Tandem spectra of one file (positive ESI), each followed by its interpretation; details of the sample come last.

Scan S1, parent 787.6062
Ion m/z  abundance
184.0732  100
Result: Ion formula probably C44H85NO8P+. The selected precursor is its M+1 isotope peak. The spectrum may be mixed. RT = 495 s CE 23.

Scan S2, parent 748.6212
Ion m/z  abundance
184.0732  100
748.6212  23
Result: Likely formula C42H86NO7P ([M+H]+, ion C42H87NO7P+). Likely class: Glycerophospholipids. RT = 493 s CE 23.
Assigned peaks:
- m/z 748.6212 C42H87NO7P+ (precursor)
- m/z 184.0732 C5H15NO4P+

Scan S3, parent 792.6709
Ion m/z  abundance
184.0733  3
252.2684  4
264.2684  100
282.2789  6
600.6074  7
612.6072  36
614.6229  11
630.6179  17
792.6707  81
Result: Probably HexCer 42:2;O2, C48H91NO8, as [M+H-H2O]+. RT = 498 s CE 23.
Assigned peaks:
- m/z 792.6707 C48H90NO7+ (precursor)
- m/z 630.6179 C42H80NO2+
- m/z 614.6229 C42H80NO+
- m/z 612.6072 C42H78NO+
- m/z 600.6074 C41H78NO+
- m/z 282.2789 C18H36NO+
- m/z 264.2684 C18H34N+
- m/z 252.2684 C17H34N+

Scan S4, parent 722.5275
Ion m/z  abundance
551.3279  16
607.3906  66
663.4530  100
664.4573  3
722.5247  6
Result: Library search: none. Formula candidates: C45H73NO4P+ (89% of fragment height). Precursor loses C3H9N to 663.4530. RT = 492 s CE 23.

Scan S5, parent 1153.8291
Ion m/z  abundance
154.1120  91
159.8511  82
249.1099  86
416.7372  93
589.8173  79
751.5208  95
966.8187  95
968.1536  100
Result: Ion formula probably C60H117N2O18+. This scan alone may not settle the call. Some main peaks are unassigned, so the spectrum may be mixed. RT = 491 s CE 23.

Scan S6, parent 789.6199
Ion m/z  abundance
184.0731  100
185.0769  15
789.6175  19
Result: Probably PC 36:1, C44H86NO8P, as [M+H]+. The selected precursor is its M+1 isotope peak. RT = 494 s CE 23.

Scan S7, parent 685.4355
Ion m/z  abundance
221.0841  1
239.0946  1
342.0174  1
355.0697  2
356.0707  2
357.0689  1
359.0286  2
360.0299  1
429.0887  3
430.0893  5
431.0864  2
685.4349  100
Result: The ion is C42H63NaO4P+. This ion alone may not settle the call. RT = 491 s CE 23.

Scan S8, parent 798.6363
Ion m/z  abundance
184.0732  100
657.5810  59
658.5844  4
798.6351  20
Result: Ion formula probably C46H89NO7P+. The spectrum may be mixed. RT = 492 s CE 23.
Assigned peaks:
- m/z 798.6351 C46H89NO7P+ (precursor)
- m/z 657.5810 C43H77O4+
- m/z 184.0732 C5H15NO4P+

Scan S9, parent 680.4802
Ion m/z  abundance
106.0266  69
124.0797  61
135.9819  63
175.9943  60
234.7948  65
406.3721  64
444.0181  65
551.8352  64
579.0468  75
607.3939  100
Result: Ion formula probably C42H67NO4P+. This scan alone may not settle the call. Some main peaks are unassigned, so the spectrum may be mixed. RT = 491 s CE 23.

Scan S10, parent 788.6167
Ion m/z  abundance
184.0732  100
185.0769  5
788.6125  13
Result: Probably PC 36:1, C44H86NO8P, as [M+H]+. RT = 494 s CE 23.
Assigned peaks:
- m/z 788.6125 C44H87NO8P+ (precursor)
- m/z 184.0732 C5H15NO4P+

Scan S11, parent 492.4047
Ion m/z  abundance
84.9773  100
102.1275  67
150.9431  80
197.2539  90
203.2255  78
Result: Ion formula probably C30H54NO4+. This scan alone may not settle the call. Some main peaks are unassigned, so the spectrum may be mixed. RT = 495 s CE 23.

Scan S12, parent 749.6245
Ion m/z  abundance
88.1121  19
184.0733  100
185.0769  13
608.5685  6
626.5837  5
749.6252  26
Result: Probably PC O-34:0, C42H86NO7P, as [M+H]+. The selected precursor is its M+1 isotope peak. RT = 495 s CE 23.

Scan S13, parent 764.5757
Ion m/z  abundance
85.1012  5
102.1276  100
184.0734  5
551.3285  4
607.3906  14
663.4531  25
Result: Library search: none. No formula scored well. RT = 490 s CE 23.

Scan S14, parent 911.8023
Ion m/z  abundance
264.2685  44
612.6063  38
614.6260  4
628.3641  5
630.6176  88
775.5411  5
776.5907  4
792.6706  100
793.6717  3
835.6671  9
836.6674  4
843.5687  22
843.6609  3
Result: Ion formula probably C54H107N2O8+. RT = 497 s CE 23.
Assigned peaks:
- m/z 630.6176 C42H80NO2+
- m/z 264.2685 C18H34N+

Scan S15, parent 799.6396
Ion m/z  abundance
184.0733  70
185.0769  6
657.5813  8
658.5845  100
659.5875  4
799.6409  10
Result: The ion is C46H89NO7P+. The selected precursor is its M+1 isotope peak. The spectrum may be mixed. RT = 497 s CE 23.

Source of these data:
Organism: Homo sapiens
MS platform: Thermo Orbitrap Exploris 240
Strain: HFF-hTERT fibroblasts
Treatment: HCMV infection (TB40/E-GFP)
Material: cultured fibroblast cells
Time: 48 hours post infection
Run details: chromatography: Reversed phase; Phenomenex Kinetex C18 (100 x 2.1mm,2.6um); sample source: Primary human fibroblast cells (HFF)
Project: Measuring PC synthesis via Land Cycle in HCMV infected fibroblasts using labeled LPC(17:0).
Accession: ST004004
